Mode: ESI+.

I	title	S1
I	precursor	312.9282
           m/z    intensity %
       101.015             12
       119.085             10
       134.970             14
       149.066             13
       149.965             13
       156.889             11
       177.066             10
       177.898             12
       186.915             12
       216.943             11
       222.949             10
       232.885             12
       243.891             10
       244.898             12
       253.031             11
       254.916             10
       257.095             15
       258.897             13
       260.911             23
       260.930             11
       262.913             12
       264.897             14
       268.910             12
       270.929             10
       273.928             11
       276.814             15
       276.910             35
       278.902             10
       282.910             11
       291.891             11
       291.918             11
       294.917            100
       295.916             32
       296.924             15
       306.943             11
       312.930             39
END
Neutral losses: H2O to 294.917, 3 H2O to 258.897. No confident formula. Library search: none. RT 1.3 min.

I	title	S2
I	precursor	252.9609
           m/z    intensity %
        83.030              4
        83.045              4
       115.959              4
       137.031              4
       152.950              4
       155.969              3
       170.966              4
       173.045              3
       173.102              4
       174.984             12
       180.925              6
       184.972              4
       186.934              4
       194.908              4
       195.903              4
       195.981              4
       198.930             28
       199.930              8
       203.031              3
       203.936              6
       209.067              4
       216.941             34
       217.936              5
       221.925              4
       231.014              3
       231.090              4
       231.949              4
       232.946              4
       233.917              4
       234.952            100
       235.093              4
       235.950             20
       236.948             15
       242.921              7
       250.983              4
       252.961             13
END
Reads as inorganic or metal-containing ion. RT 1.8 min.

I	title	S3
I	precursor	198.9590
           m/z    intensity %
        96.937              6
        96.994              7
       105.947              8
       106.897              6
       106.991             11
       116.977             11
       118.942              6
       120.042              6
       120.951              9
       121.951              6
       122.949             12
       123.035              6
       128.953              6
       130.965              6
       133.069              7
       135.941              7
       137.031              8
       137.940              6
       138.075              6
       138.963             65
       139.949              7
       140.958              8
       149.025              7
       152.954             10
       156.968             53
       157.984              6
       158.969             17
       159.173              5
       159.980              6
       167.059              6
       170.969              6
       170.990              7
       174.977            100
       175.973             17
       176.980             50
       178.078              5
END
Reads as inorganic or metal-containing ion. This scan alone may not settle the call. RT 0.7 min.

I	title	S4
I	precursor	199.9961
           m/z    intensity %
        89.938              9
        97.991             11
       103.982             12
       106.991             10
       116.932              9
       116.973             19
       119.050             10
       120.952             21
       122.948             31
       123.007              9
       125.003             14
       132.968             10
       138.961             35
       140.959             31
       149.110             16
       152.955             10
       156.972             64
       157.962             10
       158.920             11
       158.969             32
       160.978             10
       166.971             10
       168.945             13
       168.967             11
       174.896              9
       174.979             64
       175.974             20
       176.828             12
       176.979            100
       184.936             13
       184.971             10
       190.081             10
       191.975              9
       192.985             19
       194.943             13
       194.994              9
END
Reads as inorganic or metal-containing ion. This scan alone may not settle the call. RT 0.8 min.

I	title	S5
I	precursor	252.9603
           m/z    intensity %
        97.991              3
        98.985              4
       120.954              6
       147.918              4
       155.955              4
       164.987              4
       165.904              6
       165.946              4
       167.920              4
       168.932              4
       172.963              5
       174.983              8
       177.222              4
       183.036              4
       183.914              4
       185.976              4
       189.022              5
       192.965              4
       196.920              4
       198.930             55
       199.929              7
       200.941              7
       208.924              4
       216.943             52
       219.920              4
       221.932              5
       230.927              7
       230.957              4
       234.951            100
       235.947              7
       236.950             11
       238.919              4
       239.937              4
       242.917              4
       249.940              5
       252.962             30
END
Reads as inorganic or metal-containing ion. RT 1.2 min.

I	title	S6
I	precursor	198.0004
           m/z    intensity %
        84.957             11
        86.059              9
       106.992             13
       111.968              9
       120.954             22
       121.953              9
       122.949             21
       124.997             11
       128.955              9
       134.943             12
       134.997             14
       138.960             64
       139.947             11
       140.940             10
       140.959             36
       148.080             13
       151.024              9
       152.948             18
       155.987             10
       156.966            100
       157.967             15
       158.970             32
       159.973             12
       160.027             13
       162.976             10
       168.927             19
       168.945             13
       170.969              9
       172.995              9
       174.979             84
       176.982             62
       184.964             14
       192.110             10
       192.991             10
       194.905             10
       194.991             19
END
Reads as inorganic or metal-containing ion. This scan alone may not settle the call. RT 1.5 min.

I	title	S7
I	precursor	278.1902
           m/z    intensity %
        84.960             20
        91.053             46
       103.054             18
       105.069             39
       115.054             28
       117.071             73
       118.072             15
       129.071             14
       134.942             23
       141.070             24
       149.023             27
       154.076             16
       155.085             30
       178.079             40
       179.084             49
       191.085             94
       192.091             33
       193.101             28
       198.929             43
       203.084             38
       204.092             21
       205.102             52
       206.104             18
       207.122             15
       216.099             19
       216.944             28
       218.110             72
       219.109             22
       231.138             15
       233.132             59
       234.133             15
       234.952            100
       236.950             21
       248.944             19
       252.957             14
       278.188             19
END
Composition C20H24N+; not identified further. Some main peaks are unassigned, so the spectrum may be mixed. RT 1.6 min.

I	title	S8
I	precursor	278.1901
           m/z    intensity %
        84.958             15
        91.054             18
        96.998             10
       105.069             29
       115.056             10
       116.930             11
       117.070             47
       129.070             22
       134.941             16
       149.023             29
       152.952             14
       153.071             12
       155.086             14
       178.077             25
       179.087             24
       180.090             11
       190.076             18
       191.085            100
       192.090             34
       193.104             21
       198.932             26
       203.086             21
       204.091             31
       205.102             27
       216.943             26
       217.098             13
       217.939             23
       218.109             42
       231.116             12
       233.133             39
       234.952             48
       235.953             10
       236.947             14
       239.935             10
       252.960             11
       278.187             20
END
Composition C20H24N+; not identified further. RT 1.1 min.

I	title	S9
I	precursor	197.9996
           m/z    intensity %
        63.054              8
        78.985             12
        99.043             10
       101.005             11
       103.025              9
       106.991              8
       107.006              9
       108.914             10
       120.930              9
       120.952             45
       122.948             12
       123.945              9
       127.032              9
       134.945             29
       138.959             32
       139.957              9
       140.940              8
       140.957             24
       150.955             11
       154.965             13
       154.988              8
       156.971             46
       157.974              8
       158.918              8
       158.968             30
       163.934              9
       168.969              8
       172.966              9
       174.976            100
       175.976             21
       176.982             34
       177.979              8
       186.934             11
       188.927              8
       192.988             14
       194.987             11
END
Reads as inorganic or metal-containing ion. This scan alone may not settle the call. RT 2.5 min.

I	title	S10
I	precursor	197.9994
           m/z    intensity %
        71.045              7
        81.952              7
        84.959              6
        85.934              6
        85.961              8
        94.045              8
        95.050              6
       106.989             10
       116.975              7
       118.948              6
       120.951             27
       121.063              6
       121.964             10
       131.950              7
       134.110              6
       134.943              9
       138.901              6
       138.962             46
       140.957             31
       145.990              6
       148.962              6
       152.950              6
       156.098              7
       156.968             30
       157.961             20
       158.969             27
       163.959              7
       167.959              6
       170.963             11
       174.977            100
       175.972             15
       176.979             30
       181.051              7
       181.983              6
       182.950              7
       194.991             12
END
Reads as inorganic or metal-containing ion. This scan alone may not settle the call. RT 1.0 min.

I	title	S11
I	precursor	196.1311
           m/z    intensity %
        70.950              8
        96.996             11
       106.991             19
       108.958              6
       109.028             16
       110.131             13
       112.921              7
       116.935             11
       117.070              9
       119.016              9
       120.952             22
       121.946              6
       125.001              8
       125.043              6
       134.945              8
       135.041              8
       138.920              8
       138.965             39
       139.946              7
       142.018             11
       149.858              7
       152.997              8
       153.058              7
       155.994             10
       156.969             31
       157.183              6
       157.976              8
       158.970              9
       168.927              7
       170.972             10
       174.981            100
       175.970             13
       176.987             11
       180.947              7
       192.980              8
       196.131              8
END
Neutral losses: C3H2O3 to 110.131. No confident formula. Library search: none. RT 1.4 min.

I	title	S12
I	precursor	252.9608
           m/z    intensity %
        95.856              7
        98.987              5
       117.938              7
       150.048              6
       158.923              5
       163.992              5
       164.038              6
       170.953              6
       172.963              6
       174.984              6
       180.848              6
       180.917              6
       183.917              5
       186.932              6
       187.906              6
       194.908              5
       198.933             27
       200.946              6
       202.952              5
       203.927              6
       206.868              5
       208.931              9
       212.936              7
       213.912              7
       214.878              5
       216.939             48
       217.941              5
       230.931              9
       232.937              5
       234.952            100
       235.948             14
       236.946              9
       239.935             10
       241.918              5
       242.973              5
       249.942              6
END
Reads as inorganic or metal-containing ion. This scan alone may not settle the call. RT 2.4 min.

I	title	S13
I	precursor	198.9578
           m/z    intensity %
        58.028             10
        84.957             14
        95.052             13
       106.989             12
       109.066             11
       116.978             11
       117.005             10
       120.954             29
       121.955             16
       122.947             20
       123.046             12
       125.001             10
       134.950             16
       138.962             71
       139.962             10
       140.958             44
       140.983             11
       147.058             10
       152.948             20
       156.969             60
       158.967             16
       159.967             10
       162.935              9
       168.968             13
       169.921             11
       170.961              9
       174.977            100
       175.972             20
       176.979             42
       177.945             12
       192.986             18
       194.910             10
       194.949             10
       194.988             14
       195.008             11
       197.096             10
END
Reads as inorganic or metal-containing ion. This scan alone may not settle the call. RT 1.2 min.

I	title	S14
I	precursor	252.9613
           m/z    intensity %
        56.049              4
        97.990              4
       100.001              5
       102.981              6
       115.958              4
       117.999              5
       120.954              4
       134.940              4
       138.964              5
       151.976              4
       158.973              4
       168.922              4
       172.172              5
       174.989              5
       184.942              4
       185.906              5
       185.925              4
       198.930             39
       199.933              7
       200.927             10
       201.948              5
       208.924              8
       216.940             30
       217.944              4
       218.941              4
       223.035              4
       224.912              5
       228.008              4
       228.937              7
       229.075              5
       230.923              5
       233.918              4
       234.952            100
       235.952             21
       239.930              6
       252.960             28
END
Reads as inorganic or metal-containing ion. This scan alone may not settle the call. RT 0.7 min.

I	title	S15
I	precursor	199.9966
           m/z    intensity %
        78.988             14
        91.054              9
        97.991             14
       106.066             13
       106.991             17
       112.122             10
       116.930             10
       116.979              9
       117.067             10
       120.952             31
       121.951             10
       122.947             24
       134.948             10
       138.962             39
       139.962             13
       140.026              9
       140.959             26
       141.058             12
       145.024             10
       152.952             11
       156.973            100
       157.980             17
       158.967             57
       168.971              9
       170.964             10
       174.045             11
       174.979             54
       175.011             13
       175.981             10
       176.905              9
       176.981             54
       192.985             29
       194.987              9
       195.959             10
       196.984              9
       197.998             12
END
Reads as inorganic or metal-containing ion. This scan alone may not settle the call. RT 1.4 min.

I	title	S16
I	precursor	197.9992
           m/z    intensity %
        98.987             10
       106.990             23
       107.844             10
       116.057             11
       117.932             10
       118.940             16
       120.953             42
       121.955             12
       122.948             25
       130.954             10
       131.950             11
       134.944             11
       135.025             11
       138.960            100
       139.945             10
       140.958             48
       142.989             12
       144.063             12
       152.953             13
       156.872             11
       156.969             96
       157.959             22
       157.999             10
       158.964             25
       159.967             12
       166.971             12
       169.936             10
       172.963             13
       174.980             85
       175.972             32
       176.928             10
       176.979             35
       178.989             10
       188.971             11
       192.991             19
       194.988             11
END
Reads as inorganic or metal-containing ion. This scan alone may not settle the call. RT 2.0 min.

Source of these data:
MS platform: maXis
Method: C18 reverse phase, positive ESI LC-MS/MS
Run type: blank
Keywords: Metabolomics
MassIVE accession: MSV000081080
